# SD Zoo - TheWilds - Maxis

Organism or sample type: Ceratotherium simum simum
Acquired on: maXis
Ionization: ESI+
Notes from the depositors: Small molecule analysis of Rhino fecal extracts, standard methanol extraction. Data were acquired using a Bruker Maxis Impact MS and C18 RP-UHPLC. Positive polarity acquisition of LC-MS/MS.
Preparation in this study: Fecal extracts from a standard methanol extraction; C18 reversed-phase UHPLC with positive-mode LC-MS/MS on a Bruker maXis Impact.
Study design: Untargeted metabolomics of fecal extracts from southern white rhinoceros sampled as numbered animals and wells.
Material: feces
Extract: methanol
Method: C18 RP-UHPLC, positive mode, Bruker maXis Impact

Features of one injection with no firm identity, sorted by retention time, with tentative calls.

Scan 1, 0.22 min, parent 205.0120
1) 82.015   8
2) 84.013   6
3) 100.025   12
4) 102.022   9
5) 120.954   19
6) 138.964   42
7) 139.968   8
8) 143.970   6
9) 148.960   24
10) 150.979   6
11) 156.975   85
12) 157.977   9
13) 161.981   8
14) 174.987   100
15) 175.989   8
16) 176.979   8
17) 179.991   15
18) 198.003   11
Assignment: Reads as inorganic or metal-containing ion.

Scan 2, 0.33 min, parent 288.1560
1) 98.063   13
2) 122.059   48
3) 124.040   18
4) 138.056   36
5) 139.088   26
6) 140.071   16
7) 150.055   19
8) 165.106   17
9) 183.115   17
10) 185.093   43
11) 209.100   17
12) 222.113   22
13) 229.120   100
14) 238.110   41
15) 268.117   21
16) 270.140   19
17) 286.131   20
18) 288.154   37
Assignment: Best ion formula, uncertain: C12H22N3O5+. This ion alone may not settle the call.
Assigned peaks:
122.059 = C7H8NO+ loss of C5H14N2O4
124.040 = C6H6NO2+ loss of C6H16N2O3
138.056 = C7H8NO2+ loss of C5H14N2O3
139.088 = C7H11N2O+ loss of C5H11NO4
140.071 = C7H10NO2+ loss of C5H12N2O3
150.055 = C8H8NO2+ loss of C4H14N2O3
183.115 = C9H15N2O2+ loss of C3H7NO3
185.093 = C8H13N2O3+ loss of C4H9NO2
229.120 = C10H17N2O4+ loss of C2H5NO
288.154 = C12H22N3O5+ (precursor)

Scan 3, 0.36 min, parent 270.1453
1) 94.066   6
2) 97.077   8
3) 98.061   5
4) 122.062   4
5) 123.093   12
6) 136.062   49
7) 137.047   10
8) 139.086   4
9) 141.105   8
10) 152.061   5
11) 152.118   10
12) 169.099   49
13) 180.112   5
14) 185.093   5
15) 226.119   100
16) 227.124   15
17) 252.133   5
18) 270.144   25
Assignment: Best ion formula, uncertain: C12H20N3O4+.
Assigned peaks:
94.066 = C6H8N+ loss of C6H12N2O4
97.077 = C5H9N2+ loss of C7H11NO4
98.061 = C5H8NO+ loss of C7H12N2O3
122.062 = C7H8NO+ loss of C5H12N2O3
123.093 = C7H11N2+ loss of C5H9NO4
136.062 = C4H10NO4+ loss of C8H10N2
139.086 = C7H11N2O+ loss of C5H9NO3
141.105 = C7H13N2O+ loss of C5H7NO3
152.118 = C8H14N3+ loss of C4H6O4
169.099 = C8H13N2O2+ loss of C4H7NO2
185.093 = C8H13N2O3+ loss of C4H7NO
226.119 = C10H16N3O3+ loss of C2H4O
252.133 = C12H18N3O3+ loss of H2O
270.144 = C12H20N3O4+ (precursor)

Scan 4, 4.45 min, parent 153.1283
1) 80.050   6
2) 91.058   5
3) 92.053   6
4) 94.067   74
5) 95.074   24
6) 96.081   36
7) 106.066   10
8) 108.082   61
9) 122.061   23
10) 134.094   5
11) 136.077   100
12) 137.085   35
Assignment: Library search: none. No formula scored well. Low-mass fragments fit 108.082 C7H10N+, 94.067 C6H8N+.

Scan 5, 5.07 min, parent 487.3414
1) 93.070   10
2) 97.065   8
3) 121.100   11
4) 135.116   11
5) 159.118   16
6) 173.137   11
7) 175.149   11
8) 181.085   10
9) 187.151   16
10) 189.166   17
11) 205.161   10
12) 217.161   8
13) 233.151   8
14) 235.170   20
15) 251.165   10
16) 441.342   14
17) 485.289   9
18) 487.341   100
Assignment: Likely formula C30H46O5 ([M+H]+, ion C30H47O5+).
Assigned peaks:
93.070 = C7H9+
97.065 = C6H9O+
121.100 = C9H13+
135.116 = C10H15+
159.118 = C12H15+
175.149 = C13H19+
181.085 = C10H13O3+
187.151 = C14H19+
189.166 = C14H21+
205.161 = C14H21O+
217.161 = C15H21O+
235.170 = C15H23O2+
251.165 = C15H23O3+
441.342 = C29H45O3+ loss of CH2O2
487.341 = C30H47O5+ (precursor)
Ranked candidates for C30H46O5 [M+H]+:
CC1(C(=O)O)CCC2(C)CCC3(C)C(=CC(=O)C4C5(C)CC(O)C(O)C(C)(C)C5CCC43C)C2C1, p=7%
CC1CCC2(C(=O)O)CCC3(C)C(=CC(=O)C4C5(C)CC(O)C(O)C(C)(C)C5CCC43C)C2C1C, p=4%
CC1(C(=O)O)CCC2(C)CCC3(C)C(=CC(=O)C4C5(C)CCC(O)(O)C(C)(C)C5CCC43C)C2C1, p=3%
other, p=86%

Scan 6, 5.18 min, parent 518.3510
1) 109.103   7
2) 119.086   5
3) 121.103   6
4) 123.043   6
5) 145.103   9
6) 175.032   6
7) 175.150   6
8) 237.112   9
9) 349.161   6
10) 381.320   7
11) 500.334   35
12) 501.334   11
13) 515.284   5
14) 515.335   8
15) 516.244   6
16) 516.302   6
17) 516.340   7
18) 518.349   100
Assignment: Best ion formula, uncertain: C30H48NO6+. This scan alone may not settle the call.

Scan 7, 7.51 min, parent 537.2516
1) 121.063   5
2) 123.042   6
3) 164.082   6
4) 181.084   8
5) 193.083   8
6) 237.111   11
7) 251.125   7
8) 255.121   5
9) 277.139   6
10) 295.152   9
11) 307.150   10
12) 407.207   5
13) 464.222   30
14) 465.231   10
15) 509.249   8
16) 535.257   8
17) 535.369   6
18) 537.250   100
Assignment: Likely formula C32H32N4O4 ([M+H]+, ion C32H33N4O4+). This scan alone may not settle the call.
Assigned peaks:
121.063 = C3H9N2O3+
164.082 = C8H10N3O+
255.121 = C20H15+
277.139 = C18H17N2O+
295.152 = C23H19+
307.150 = C24H19+
464.222 = C31H30NO3+ loss of CH3N3O
465.231 = C29H29N4O2+ loss of C3H4O2
537.250 = C32H33N4O4+ (precursor)
Ranked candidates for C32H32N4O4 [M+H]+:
C=Cc1c(C)c2cc3nc(cc4[nH]c(cc5nc(cc1[nH]2)C(C)=C5CC)c(C)c4C(=O)O)C(CCC(=O)O)=C3C, p=8%
CCC1=C(C)C2=CC3=NC(=CC4=NC(=CC5=NC(=CC1=N2)C(C)=C5)C(C)=C4CCC(=O)O)C(CCC(=O)O)=C3C, p=4%
other, p=88%
